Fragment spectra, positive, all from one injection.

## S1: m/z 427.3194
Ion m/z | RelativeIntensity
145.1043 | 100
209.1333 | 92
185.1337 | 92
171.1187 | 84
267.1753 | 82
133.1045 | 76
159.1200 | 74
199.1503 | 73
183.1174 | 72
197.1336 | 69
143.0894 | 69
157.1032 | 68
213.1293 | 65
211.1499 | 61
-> Composition C28H43O3+; not identified further. Confidence 1.00. RT = 480 s.
Peak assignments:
  157.1032 C12H13+
  171.1187 C13H15+
  183.1174 C14H15+
  185.1337 C14H17+
  197.1336 C15H17+
  199.1503 C15H19+
  209.1333 C16H17+
  211.1499 C16H19+
  213.1293 C15H17O+
  267.1753 C19H23O+

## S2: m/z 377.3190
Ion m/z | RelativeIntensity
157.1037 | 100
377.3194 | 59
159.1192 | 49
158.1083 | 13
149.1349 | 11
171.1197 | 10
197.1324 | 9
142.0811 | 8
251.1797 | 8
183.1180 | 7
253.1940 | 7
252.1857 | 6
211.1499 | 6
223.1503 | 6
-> Best ion formula, uncertain: C28H41+. Another ion of the same compound would help confirm this. Much of the strong signal is not assigned to this ion. RT = 488 s

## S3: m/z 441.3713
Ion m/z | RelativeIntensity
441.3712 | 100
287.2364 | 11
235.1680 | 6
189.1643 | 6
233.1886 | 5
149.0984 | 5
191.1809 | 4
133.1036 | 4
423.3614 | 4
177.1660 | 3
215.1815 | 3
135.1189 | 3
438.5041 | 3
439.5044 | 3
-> Composition C30H49O2+; not identified further. This scan alone may not settle the call. RT = 490 s

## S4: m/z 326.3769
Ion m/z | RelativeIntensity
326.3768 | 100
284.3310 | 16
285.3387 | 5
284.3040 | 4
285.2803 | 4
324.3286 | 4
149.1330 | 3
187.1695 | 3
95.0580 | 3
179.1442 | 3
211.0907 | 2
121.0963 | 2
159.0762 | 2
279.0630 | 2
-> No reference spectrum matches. No confident formula. Mass differences fit C3H6 to 284.3310. RT = 495 s

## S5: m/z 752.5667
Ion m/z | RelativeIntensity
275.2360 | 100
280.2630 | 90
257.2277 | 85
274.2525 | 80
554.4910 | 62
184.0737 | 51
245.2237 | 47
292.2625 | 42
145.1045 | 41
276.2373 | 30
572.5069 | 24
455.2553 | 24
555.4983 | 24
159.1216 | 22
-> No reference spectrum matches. No confident formula. Mass differences fit C6H12O6 to 572.5069. RT = 501 s

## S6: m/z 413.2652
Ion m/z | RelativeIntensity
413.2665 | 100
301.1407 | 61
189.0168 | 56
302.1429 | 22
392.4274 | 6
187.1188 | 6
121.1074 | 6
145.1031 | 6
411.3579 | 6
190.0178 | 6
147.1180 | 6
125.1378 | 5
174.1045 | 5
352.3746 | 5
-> Ion C24H38NaO4+, likely [M+Na]+ of C24H38O4; structure open. Class: Benzene and substituted derivatives. Confidence 0.90. RT = 505 s.
Peak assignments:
  145.1031 C11H13+
  147.1180 C11H15+
  189.0168 C8H6NaO4+
  301.1407 C16H22NaO4+
  413.2665 C24H38NaO4+ (precursor)
Chance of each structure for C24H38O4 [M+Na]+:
  Dioctyl Phthalate, CCCCCCCCOC(=O)c1ccccc1C(=O)OCCCCCCCC, p=25%
  Diisooctyl phthalate, CC(C)CCCCCOC(=O)c1ccccc1C(=O)OCCCCCC(C)C, p=4%
  bis(2-ethylhexyl) benzene-1,3-dicarboxylate, CCCCC(CC)COC(=O)c1cccc(C(=O)OCC(CC)CCCC)c1, p=4%
  none of these, p=67%

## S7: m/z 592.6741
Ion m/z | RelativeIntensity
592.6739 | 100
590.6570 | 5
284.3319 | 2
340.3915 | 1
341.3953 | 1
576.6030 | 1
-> Composition C41H86N+; not identified further. This scan alone may not settle the call. RT = 513 s

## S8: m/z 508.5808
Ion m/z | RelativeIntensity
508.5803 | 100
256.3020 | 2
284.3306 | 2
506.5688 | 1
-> Ion C35H74N+, likely [M+H]+ of C35H73N; structure open. Class: Organonitrogen compounds. Confidence 0.79. RT = 517 s.
Peak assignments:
  256.3020 C17H38N+
  284.3306 C19H42N+
  508.5803 C35H74N+ (precursor)
Chance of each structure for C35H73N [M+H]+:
  N-hexadecyl-N-methyloctadecan-1-amine, CCCCCCCCCCCCCCCCCCN(C)CCCCCCCCCCCCCCCC, p=41%
  none of these, p=59%

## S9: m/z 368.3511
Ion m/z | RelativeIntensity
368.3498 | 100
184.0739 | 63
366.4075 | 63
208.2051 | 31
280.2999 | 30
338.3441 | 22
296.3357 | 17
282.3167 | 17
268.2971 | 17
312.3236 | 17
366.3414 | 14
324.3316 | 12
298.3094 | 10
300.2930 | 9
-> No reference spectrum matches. No confident formula. Mass differences fit CH2O to 338.3441. RT = 521 s

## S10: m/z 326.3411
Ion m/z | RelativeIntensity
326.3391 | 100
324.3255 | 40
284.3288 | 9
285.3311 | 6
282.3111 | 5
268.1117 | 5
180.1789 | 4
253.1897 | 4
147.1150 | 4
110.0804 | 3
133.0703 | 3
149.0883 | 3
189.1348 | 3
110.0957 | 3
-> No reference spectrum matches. Candidate ion formulas, none certain: C21H44NO+ (score 0.09, explains 19%). RT = 531 s

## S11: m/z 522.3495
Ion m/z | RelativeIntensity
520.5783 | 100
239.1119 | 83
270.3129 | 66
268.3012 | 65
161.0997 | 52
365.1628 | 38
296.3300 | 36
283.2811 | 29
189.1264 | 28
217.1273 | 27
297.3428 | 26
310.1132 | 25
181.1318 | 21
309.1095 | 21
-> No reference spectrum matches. No confident formula. RT = 532 s

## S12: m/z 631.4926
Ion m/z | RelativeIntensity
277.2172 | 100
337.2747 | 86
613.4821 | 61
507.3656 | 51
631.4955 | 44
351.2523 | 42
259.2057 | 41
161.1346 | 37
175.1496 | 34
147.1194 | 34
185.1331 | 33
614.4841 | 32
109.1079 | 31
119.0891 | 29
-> Best ion formula, uncertain: C39H67O6+. Confidence 0.84. RT = 533 s.
Peak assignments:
  161.1346 C12H17+
  175.1496 C13H19+
  185.1331 C14H17+
  259.2057 C18H27O+
  277.2172 C18H29O2+
  337.2747 C21H37O3+
  351.2523 C21H35O4+
  613.4821 C39H65O5+ (loss of H2O)
  631.4955 C39H67O6+ (precursor)

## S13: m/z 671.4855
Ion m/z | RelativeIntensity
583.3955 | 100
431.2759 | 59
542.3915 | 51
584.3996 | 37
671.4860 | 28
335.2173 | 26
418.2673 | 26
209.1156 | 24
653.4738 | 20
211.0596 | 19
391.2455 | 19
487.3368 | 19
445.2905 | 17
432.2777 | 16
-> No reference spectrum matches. Candidate ion formulas, none certain: C36H67N2O9+ (score 0.17, explains 96%). RT = 534 s

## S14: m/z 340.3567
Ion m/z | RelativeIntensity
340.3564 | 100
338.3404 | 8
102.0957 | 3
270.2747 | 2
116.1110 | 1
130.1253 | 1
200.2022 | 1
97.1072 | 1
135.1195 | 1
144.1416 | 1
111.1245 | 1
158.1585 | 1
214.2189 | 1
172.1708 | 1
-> Best ion formula, uncertain: C22H46NO+. This scan alone may not settle the call. RT = 534 s

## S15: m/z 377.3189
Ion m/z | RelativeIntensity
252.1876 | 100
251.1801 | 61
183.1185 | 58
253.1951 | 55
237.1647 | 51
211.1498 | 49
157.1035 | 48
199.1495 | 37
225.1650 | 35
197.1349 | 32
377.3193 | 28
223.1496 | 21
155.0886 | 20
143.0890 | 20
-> Best ion formula, uncertain: C28H41+. Confidence 0.73. RT = 535 s.
Peak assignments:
  183.1185 C14H15+
  197.1349 C15H17+
  199.1495 C15H19+
  211.1498 C16H19+
  223.1496 C17H19+
  225.1650 C17H21+
  237.1647 C18H21+
  251.1801 C19H23+
  252.1876 C19H24+•
  253.1951 C19H25+
  377.3193 C28H41+ (precursor)
Chance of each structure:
  CC(C)C(C)C=CC(C)C1CC=C2C3=C(CCC21C)C1(C)CCC(O)CC1=CC3 as [M+H-H2O]+, p=8%
  CC(C)C(C)C=CC(C)C1CCC2C3=CC=C4C=CCCC4(C)C3=CCC21C as [M+H]+, p=7%
  none of these, p=85%

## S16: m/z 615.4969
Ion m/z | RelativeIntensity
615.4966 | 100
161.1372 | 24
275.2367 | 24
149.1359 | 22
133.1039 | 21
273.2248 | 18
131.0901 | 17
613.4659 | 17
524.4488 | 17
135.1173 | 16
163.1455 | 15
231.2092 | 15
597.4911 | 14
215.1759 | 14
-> Best ion formula, uncertain: C39H67O5+. This scan alone may not settle the call. RT = 539 s

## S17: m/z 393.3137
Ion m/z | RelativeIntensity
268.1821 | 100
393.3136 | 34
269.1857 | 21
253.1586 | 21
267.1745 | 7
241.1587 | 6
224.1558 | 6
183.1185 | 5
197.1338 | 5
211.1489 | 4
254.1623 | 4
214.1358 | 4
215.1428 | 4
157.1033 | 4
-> Best ion formula, uncertain: C28H41O+. This scan alone may not settle the call. Confidence 0.84. RT = 541 s.
Peak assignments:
  183.1185 C14H15+
  197.1338 C15H17+
  211.1489 C16H19+
  215.1428 C15H19O+
  241.1587 C17H21O+
  253.1586 C18H21O+
  267.1745 C19H23O+
  268.1821 C19H24O+•
  393.3136 C28H41O+ (precursor)
Chance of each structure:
  Ergosta-4,6,8(14),22-tetraen-3-one, CC(C)C(C)C=CC(C)C1CCC2=C3C=CC4=CC(=O)CCC4(C)C3CCC21C as [M+H]+, p=18%
  Ergosterol peroxide, CC(C)C(C)C=CC(C)C1CCC2C1(C)CCC1C23C=CC2(CC(O)CCC12C)OO3 as [M+H-2H2O]+, p=15%
  none of these, p=67%

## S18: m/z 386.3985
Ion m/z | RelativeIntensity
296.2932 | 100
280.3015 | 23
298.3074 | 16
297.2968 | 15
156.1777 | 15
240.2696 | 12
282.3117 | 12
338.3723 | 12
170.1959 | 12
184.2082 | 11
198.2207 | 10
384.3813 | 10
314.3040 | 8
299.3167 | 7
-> Best ion formula, uncertain: C24H52NO2+. This scan alone may not settle the call. Much of the strong signal is not assigned to this ion. RT = 542 s

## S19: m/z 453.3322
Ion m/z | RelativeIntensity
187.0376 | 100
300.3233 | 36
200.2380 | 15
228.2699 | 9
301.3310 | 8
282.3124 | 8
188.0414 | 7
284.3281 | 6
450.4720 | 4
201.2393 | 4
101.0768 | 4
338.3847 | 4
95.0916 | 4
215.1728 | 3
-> Best ion formula, uncertain: C28H46NaO3+. Another ion of the same compound would help confirm this. Confidence 0.69. RT = 552 s.
Peak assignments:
  187.0376 C9H8NaO3+

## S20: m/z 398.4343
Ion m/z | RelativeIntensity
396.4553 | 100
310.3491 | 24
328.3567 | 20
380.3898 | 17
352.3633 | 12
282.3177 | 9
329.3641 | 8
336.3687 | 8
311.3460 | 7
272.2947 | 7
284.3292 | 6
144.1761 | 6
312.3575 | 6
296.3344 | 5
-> Best ion formula, uncertain: C26H56NO+. Much of the strong signal is not assigned to this ion. RT = 554 s

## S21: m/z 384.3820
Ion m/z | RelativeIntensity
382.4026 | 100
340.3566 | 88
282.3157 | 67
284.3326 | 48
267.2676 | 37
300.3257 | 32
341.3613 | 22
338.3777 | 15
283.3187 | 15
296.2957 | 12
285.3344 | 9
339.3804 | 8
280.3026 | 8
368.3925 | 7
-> Composition C24H50NO2+; not identified further. This scan alone may not settle the call. Confidence 0.96. RT = 559 s.
Peak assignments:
  267.2676 C18H35O+
  280.3026 C19H38N+
  282.3157 C19H40N+
  284.3326 C19H42N+
  296.2957 C19H38NO+ (loss of C5H12O)
  300.3257 C19H42NO+ (loss of C5H8O)
  338.3777 C23H48N+ (loss of CH2O2)
  340.3566 C22H46NO+ (loss of C2H4O)
Chance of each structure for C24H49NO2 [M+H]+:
  4-methyl-2-(octadecylamino)pentanoic acid, CCCCCCCCCCCCCCCCCCNC(CC(C)C)C(=O)O, p=10%
  CCCCCCCCCCCCCCCCCC(=O)NCCCCCCO (in silico), p=4%
  3-methyl-2-(octadecylamino)pentanoic acid, CCCCCCCCCCCCCCCCCCNC(C(=O)O)C(C)CC, p=3%
  none of these, p=83%

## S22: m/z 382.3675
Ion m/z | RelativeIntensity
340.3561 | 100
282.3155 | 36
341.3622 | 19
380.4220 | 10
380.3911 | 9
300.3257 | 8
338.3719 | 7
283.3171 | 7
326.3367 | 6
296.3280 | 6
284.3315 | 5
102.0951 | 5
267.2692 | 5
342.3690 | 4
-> Composition C24H48NO2+; not identified further. This scan alone may not settle the call. RT = 560 s

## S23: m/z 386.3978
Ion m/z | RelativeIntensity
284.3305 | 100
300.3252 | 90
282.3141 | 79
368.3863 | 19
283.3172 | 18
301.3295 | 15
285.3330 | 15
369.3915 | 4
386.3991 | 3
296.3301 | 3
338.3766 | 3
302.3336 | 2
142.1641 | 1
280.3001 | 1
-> Best ion formula, uncertain: C24H52NO2+. Another ion of the same compound would help confirm this. RT = 563 s

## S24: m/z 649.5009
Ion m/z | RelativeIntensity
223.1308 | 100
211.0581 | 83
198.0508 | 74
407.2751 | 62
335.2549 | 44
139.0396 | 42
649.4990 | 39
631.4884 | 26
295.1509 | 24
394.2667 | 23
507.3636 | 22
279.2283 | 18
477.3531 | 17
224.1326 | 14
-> Best ion formula, uncertain: C37H70NaO7+. RT = 563 s.
Peak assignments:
  139.0396 C7H7O3+
  211.0581 C8H12NaO5+
  223.1308 C11H20NaO3+
  335.2549 C19H36NaO3+
  649.4990 C37H70NaO7+ (precursor)

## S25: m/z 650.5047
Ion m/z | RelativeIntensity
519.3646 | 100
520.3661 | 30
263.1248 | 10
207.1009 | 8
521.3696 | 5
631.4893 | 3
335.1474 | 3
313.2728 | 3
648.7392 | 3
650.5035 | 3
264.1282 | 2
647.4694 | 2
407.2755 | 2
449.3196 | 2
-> Best ion formula, uncertain: C37H70NaO7+. What was isolated is the M+1 isotope of that ion. Confidence 0.74. RT = 567 s

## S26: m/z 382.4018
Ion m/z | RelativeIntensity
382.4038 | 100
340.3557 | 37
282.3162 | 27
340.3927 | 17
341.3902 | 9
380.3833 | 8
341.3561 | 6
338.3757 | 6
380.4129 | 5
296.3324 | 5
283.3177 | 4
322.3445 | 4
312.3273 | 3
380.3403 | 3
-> Composition C25H52NO+; not identified further. This scan alone may not settle the call. RT = 570 s

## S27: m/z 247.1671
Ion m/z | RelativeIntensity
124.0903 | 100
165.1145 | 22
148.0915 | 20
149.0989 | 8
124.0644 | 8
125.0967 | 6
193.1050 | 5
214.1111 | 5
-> Best ion formula, uncertain: C12H19N6+. This spectrum alone may not be enough to confirm it. Much of the strong signal is not assigned to this ion. RT = 573 s

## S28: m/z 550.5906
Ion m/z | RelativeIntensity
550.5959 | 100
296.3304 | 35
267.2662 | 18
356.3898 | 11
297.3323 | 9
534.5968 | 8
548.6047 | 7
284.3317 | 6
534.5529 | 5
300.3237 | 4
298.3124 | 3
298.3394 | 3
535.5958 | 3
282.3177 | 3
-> Best ion formula, uncertain: C37H76NO+. This scan alone may not settle the call. RT = 578 s

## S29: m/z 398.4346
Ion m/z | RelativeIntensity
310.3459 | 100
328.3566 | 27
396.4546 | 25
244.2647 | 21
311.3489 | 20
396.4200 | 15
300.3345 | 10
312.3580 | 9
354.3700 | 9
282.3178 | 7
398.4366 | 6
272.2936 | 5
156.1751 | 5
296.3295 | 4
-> Best ion formula, uncertain: C26H56NO+. This scan alone may not settle the call. RT = 579 s

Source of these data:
Organism: Trachymyrmex septentrionalis fungus garden with Trichoderma
Mass spectrometer: impact
Sample metadata: extract: dichloromethane-methanol 2:1; material: fungus garden; treatment: Trichoderma sp. JKS1884
Study: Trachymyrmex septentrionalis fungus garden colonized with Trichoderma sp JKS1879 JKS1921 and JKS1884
Tags: Fungus garden, Trichoderma
MassIVE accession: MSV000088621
